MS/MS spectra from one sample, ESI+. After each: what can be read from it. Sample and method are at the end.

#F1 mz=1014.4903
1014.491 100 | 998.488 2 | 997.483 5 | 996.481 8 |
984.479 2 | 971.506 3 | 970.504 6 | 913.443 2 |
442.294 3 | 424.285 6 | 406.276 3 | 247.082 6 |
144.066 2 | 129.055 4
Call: Precursor loses H2O to 996.481, CH2O to 984.479, CO2 to 970.504. Low-mass fragments fit 144.066 C6H10NO3+, 129.055 C6H9O3+. It comes off at 235 s.

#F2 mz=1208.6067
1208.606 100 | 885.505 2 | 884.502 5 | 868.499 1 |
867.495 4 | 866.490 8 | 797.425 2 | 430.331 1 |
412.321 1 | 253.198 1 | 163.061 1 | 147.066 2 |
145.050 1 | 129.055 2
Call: Tentative composition C57H94NO26+. It comes off at 239 s.
Peaks:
  1208.606 C57H94NO26+ precursor
  163.061 C6H11O5+
  147.066 C6H11O4+
  145.050 C6H9O4+
  129.055 C6H9O3+

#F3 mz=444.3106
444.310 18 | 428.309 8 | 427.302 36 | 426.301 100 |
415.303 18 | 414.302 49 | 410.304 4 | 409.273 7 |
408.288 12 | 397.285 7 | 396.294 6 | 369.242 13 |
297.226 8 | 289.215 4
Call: Tentative composition C27H42NO4+. It comes off at 239 s.
Peaks:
  444.310 C27H42NO4+ precursor
  426.301 C27H40NO3+ (loss of H2O)
  414.302 C26H40NO3+ (loss of CH2O)
  396.294 C26H38NO2+ (loss of CH4O2)

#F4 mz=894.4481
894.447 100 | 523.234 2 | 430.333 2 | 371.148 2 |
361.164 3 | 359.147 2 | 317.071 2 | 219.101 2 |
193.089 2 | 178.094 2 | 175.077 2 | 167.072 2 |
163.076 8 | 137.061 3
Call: Low-mass fragments fit 167.072 C9H11O3+, 137.061 C8H9O2+. It comes off at 239 s.

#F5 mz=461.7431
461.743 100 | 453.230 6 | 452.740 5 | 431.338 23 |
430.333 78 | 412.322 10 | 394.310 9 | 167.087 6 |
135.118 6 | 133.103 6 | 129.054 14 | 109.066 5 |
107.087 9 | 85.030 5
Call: Low-mass fragments fit 135.118 C10H15+, 109.066 C7H9O+. It comes off at 245 s.

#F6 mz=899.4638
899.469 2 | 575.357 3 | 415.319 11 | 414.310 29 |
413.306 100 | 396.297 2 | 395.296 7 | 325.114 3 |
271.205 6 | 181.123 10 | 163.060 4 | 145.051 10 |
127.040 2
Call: Tentative composition C45H71O18+. It comes off at 249 s.
Peaks:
  899.469 C45H71O18+ precursor
  413.306 C27H41O3+
  395.296 C27H39O2+
  181.123 C11H17O2+
  163.060 C6H11O5+
  145.051 C6H9O4+

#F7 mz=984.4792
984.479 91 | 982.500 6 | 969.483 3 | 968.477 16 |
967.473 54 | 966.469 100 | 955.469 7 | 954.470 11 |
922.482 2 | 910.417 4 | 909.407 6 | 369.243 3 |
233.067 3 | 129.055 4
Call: Precursor loses H2O to 966.469, CH2O to 954.470. It comes off at 250 s.

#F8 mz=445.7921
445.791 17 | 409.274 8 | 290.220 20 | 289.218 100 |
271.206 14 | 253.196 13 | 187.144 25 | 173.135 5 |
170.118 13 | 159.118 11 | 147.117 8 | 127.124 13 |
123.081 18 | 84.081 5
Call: Low-mass fragments fit 159.118 C12H15+, 147.117 C11H15+, 127.124 C7H15N2+, 123.081 C8H11O+, 84.081 C5H10N+. It comes off at 253 s.

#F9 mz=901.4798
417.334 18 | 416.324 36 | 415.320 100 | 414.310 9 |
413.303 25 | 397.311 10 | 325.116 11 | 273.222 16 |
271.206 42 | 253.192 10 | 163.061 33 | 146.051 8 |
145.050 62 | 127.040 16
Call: Likely formula C45H72O18 ([M+H]+, ion C45H73O18+). Class: Steroids and steroid derivatives. It comes off at 253 s.
Peaks:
  397.311 C27H41O2+
  325.116 C12H21O10+
  273.222 C19H29O+
  271.206 C19H27O+
  163.061 C6H11O5+
  145.050 C6H9O4+
  127.040 C6H7O3+

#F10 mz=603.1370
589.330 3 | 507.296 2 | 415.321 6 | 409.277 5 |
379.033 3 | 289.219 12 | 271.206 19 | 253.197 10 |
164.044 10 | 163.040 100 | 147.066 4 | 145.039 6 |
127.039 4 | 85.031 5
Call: Tentative composition C28H27O15+. It comes off at 254 s.
Peaks:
  163.040 C9H7O3+
Ranked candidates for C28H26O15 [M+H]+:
  O=C(O)CC(=O)OC1C(OC(=O)C=Cc2ccc(O)c(O)c2)CC(O)(C(=O)O)CC1OC(=O)C=Cc1ccc(O)c(O)c1: 26%
  COC(=O)C(=O)OC1(C(=O)O)CC(OC(=O)C=Cc2ccc(O)c(O)c2)C(O)C(OC(=O)C=Cc2ccc(O)c(O)c2)C1: 10%
  O=C(O)CC(=O)OC1CC(OC(=O)C=Cc2ccc(O)c(O)c2)(C(=O)O)CC(OC(=O)C=Cc2ccc(O)c(O)c2)C1O: 9%
  O=C(O)CC(=O)OC1CC(O)(C(=O)O)CC(OC(=O)C=Cc2ccc(O)c(O)c2)C1OC(=O)C=Cc1ccc(O)c(O)c1: 6%
  O=C(O)CC(=O)OC1(C(=O)O)CC(OC(=O)C=Cc2ccc(O)c(O)c2)C(O)C(OC(=O)C=Cc2ccc(O)c(O)c2)C1: 4%
  none of these: 45%

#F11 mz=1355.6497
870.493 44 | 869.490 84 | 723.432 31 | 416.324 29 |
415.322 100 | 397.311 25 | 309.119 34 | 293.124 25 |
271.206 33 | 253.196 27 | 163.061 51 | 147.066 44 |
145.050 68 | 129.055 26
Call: Tentative composition C63H103O31+. It comes off at 255 s.
Peaks:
  869.490 C45H73O16+
  415.322 C27H43O3+
  397.311 C27H41O2+
  309.119 C12H21O9+
  293.124 C12H21O8+
  271.206 C19H27O+
  253.196 C19H25+
  163.061 C6H11O5+
  147.066 C6H11O4+
  145.050 C6H9O4+
  129.055 C6H9O3+
Ranked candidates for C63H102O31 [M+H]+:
  CC1CCC2(OC1)OC1CC3C4CC=C5CC(OC6OC(CO)C(OC7OC(C)C(OC8OC(COC9OC(CO)C(O)C(O)C9O)C(OC9OC(CO)C(O)C(O)C9O)C(O)C8O)C(O)C7O)C(O)C6OC6OC(C)C(O)C(O)C6O)CCC5(C)C4CCC3(C)C1C2C: 10%
  none of these: 90%

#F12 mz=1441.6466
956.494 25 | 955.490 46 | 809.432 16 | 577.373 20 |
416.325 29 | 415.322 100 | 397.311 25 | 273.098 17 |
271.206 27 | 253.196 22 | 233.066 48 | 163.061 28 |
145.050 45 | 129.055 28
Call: Low-mass fragments fit 129.055 C6H9O3+. It comes off at 260 s.

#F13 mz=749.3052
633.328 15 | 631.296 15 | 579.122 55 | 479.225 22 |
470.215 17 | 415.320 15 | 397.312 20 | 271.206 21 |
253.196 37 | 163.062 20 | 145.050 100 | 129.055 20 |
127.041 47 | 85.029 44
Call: Low-mass fragments fit 85.029 C4H5O2+. It comes off at 260 s.

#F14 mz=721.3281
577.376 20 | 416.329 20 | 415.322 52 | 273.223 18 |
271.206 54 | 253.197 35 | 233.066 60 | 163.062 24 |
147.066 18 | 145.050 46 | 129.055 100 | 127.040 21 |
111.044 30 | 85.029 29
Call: Tentative composition C33H53O17+. It comes off at 261 s.
Peaks:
  416.329 C27H44O3+•
  415.322 C27H43O3+
  273.223 C19H29O+
  271.206 C19H27O+
  253.197 C19H25+
  233.066 C9H13O7+
  147.066 C6H11O4+
  145.050 C6H9O4+
  129.055 C6H9O3+
  127.040 C6H7O3+
  111.044 C6H7O2+
  85.029 C4H5O2+

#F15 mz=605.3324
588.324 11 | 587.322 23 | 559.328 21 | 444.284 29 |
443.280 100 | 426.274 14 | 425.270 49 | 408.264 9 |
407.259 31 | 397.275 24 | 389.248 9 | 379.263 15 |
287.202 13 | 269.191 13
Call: Likely formula C33H48O10 ([M+H]+, ion C33H49O10+). It comes off at 266 s.
Peaks:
  587.322 C33H47O9+ (loss of H2O)
  559.328 C32H47O8+ (loss of CH2O2)
  443.280 C27H39O5+
  425.270 C27H37O4+
  407.259 C27H35O3+
  397.275 C26H37O3+
  379.263 C26H35O2+
  287.202 C19H27O2+
  269.191 C19H25O+

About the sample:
Source given for the study: food metagenome
Acquired on: maXis
Study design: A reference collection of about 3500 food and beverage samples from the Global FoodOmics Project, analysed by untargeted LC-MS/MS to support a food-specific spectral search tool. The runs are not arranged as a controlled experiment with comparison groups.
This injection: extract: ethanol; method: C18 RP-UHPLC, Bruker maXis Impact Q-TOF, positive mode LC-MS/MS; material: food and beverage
Project: Global Foodomics dataset 3500
MassIVE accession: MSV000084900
